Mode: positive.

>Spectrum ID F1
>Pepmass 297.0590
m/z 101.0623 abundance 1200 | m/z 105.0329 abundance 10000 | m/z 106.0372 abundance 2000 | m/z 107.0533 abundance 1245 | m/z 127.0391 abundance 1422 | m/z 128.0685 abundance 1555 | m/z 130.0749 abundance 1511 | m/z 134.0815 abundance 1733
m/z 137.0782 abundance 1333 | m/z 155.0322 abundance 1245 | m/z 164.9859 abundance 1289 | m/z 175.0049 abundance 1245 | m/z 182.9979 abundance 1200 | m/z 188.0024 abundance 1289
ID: Tentative formulas, best first: C10H13F3N2O3P+ 0.08. tR 23 s.

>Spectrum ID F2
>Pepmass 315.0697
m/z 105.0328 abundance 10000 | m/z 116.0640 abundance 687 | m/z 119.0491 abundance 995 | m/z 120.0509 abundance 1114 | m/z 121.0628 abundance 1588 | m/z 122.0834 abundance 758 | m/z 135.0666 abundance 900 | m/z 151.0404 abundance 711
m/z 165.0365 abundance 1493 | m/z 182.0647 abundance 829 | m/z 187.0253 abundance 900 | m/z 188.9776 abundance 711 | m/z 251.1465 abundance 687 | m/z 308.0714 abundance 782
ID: Tentative composition C14H11N4O5+. A better scan would help confirm this. tR 23 s.
Assigned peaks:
  105.0328 = C7H5O+
  119.0491 = C8H7O+
  135.0666 = C6H7N4+

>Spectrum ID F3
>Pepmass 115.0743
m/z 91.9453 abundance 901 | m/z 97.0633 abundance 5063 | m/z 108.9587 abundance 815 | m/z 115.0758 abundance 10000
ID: Ion C6H11O2+, likely [M+H]+ of C6H10O2; structure open. tR 62 s.
Candidates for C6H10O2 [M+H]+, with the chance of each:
  Gamma-Caprolactone, CCC1CCC(=O)O1 0.11
  not listed 0.89
Assigned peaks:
  97.0633 = C6H9O+ loss of H2O
  115.0758 = precursor

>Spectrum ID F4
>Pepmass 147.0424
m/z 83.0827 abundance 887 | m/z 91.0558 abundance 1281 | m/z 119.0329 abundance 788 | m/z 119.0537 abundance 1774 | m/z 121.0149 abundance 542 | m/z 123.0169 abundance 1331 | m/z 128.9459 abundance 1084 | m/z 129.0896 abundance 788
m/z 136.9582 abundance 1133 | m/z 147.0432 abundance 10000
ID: The ion is C9H7O2+. A better scan would help confirm this. tR 69 s.

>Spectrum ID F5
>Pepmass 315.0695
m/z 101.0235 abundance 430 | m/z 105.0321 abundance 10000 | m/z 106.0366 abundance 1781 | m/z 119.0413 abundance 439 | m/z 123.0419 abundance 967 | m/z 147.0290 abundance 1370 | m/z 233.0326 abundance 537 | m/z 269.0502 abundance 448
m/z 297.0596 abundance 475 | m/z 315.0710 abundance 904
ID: Tentative composition C13H15O9+. This ion alone may not settle the call. tR 68 s.
Assigned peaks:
  101.0235 = C4H5O3+
  105.0321 = C7H5O+
  147.0290 = C5H7O5+
  297.0596 = C13H13O8+ loss of H2O
  315.0710 = precursor

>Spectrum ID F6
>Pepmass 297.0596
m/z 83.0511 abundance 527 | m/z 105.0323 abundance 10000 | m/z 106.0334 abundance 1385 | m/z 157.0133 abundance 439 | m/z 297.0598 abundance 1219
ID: Ion C13H13O8+, likely [M+H]+ of C13H12O8; structure open. A better scan would help confirm this. tR 69 s.
Candidates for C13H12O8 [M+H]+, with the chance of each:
  2-(2-benzoyloxy-2-oxoethyl)-2-hydroxybutanedioic acid, O=C(O)CC(O)(CC(=O)OC(=O)c1ccccc1)C(=O)O 0.08
  2-benzoyloxypropane-1,2,3-tricarboxylic acid, O=C(O)CC(CC(=O)O)(OC(=O)c1ccccc1)C(=O)O 0.05
  not listed 0.87
Assigned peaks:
  105.0323 = C7H5O+
  157.0133 = C6H5O5+
  297.0598 = precursor

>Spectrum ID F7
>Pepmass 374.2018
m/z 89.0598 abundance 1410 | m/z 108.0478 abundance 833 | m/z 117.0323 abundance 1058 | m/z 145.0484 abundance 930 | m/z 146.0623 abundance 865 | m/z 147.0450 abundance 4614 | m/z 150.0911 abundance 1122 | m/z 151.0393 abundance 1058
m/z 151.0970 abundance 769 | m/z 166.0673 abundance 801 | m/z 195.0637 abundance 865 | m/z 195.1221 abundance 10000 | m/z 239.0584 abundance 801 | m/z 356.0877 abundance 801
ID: [M+NH4]+ of C14H28O10; a weak lead is OCCOCCOCCOCCOC1OC(CO)C(O)C(O)C1O or something close to it. Class: Organooxygen compounds. A better scan would help confirm this. tR 72 s.
Candidates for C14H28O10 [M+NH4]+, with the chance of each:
  OCCOCCOCCOCCOC1OC(CO)C(O)C(O)C1O 0.63
  not listed 0.37
Assigned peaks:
  89.0598 = C4H9O2+
  117.0323 = C8H5O+
  145.0484 = C6H9O4+
  147.0450 = C9H7O2+
  150.0911 = C9H12NO+
  151.0393 = C8H7O3+
  151.0970 = C6H15O4+
  195.0637 = C10H11O4+
  195.1221 = C8H19O5+

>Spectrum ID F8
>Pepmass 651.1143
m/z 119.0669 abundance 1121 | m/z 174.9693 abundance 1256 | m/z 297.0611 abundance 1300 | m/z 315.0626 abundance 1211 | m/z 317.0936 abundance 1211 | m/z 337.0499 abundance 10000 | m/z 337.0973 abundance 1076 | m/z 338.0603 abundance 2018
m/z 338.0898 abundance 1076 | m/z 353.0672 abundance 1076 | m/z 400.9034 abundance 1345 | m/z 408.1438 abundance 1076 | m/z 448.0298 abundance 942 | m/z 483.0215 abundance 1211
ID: Tentative composition C26H28NaO18+. A better scan would help confirm this. tR 60 s.
Assigned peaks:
  297.0611 = C13H13O8+

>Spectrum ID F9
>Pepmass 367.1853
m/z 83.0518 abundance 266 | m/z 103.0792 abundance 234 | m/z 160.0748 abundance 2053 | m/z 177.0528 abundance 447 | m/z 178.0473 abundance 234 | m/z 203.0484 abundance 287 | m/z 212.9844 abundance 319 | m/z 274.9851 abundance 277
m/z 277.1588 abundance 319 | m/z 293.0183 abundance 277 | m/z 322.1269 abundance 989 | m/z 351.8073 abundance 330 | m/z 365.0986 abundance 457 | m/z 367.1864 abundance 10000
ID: Ion C18H27N2O6+, likely [M+H]+ of C18H26N2O6; structure open. A better scan would help confirm this. tR 42 s.
Candidates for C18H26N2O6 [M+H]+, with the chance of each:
  CN(C)CCc1c[nH]c2ccc(OC3OC(CO)C(O)C(O)C3O)cc12 0.48
  CN(C)CCc1c[nH]c2cc(OC3OC(CO)C(O)C(O)C3O)ccc12 0.17
  not listed 0.35
Assigned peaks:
  160.0748 = C10H10NO+
  177.0528 = C10H9O3+
  322.1269 = C16H20NO6+ loss of C2H7N
  367.1864 = precursor

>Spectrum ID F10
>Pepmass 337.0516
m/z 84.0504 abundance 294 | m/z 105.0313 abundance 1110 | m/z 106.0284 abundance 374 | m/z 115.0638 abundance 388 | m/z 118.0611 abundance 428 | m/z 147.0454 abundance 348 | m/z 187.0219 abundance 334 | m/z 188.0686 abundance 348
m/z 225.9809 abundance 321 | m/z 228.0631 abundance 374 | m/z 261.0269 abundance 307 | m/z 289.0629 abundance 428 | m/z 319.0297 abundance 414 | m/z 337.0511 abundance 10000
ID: The ion is C13H14NaO9+. This ion alone may not settle the call. tR 68 s.

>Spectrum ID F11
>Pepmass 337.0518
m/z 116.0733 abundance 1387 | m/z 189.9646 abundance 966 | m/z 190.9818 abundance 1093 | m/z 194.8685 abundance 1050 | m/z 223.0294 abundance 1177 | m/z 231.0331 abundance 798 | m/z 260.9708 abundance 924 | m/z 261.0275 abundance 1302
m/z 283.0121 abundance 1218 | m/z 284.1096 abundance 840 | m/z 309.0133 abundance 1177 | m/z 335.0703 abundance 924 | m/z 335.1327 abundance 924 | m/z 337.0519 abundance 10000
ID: The ion is C13H14NaO9+. This ion alone may not settle the call. tR 25 s.

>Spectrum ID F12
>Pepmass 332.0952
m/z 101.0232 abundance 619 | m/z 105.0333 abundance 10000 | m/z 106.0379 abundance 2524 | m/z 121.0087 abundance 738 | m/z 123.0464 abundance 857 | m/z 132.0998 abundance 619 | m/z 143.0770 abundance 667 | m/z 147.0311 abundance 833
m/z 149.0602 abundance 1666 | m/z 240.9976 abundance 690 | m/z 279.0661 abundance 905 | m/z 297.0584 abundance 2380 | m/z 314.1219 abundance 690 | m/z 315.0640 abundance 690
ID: Ion C13H18NO9+, likely [M+NH4]+ of C13H14O9; structure open. A better scan would help confirm this. tR 31 s.
Candidates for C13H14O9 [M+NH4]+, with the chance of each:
  2-benzoyloxy-3,4,5-trihydroxyhexanedioic acid, O=C(OC(C(=O)O)C(O)C(O)C(O)C(=O)O)c1ccccc1 0.28
  not listed 0.72
Assigned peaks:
  101.0232 = C4H5O3+
  105.0333 = C7H5O+
  149.0602 = C9H9O2+
  297.0584 = C13H13O8+ loss of H2O + NH3

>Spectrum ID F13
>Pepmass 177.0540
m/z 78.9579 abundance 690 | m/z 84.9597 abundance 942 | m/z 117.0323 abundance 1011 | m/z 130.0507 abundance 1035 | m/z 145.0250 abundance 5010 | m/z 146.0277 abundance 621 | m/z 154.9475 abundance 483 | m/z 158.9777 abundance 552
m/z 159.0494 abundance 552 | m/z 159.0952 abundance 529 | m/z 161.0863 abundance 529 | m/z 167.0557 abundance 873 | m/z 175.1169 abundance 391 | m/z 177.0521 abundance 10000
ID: Tentative composition C10H9O3+. tR 22 s.

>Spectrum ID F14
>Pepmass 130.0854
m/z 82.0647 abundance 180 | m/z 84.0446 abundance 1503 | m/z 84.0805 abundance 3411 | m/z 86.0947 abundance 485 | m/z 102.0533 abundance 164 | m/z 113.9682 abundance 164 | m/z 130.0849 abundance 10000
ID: [M+H]+ of C6H11NO2; best candidate, uncertain: Pipecolic acid, O=C(O)C1CCCCN1. tR 19 s.
Candidates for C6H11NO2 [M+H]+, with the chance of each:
  Pipecolic acid, O=C(O)C1CCCCN1 0.68
  not listed 0.32
Assigned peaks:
  82.0647 = C5H8N+ loss of CH4O2
  84.0446 = C4H6NO+ loss of C2H6O
  84.0805 = C5H10N+ loss of CH2O2
  86.0947 = C5H12N+ loss of CO2
  102.0533 = C4H8NO2+ loss of C2H4
  130.0849 = precursor

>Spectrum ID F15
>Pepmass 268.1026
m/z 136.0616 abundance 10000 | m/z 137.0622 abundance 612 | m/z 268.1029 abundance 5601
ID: [M+H]+ of C10H13N5O4; a weak lead is Adenosine, Nc1ncnc2c1ncn2C1OC(CO)C(O)C1O or something close to it. A better scan would help confirm this. tR 32 s.
Candidates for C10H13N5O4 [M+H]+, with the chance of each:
  Adenosine, Nc1ncnc2c1ncn2C1OC(CO)C(O)C1O 0.30
  4-(6-aminopurin-9-yl)-2-(hydroxymethyl)oxolane-3,4-diol, Nc1ncnc2c1ncn2C1(O)COC(CO)C1O 0.03
  not listed 0.67
Assigned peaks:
  136.0616 = C5H6N5+
  268.1029 = precursor

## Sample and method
Organism: Citrus sinensis
Acquired on: maXis 4G
Sample: material: leaf; extract: ethanol (100%)
Project: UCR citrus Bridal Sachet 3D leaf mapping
Keywords: citrus, orange, HLB, greening, leaf
